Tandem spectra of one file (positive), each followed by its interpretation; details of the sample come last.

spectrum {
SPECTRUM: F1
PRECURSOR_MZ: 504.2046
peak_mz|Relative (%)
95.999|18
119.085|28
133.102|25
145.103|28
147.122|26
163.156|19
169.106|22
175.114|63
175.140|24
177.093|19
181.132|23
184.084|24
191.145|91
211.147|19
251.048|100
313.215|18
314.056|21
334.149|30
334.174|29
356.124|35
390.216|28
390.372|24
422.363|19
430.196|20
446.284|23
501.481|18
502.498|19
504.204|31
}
Small ions: 163.156 C6H19N4O+, 133.102 C10H13+. RT = 8.7 min

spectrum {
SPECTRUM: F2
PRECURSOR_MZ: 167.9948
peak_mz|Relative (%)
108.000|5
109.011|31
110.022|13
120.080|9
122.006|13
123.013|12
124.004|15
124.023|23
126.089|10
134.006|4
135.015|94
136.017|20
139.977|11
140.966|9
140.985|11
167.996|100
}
Precursor loses HCN to 140.985, CO2 to 124.004. RT = 8.7 min

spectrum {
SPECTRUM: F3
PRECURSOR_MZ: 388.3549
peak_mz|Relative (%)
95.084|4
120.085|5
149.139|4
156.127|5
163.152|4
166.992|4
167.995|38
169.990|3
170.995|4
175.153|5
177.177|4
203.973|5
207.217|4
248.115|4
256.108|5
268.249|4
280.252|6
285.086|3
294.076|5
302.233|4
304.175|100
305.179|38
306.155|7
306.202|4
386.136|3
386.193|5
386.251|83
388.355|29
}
Tentative composition C26H46NO+. This scan alone may not settle the call. Some main peaks are unassigned, so the spectrum may be mixed. RT = 8.8 min

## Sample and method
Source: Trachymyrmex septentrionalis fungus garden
Instrument: maXis
Extract: dichloromethane-methanol 2:1
Material: fungus garden
Method: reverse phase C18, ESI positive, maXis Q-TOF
Latitude and longitude as deposited: 33.01 N, 81.90 W
Title: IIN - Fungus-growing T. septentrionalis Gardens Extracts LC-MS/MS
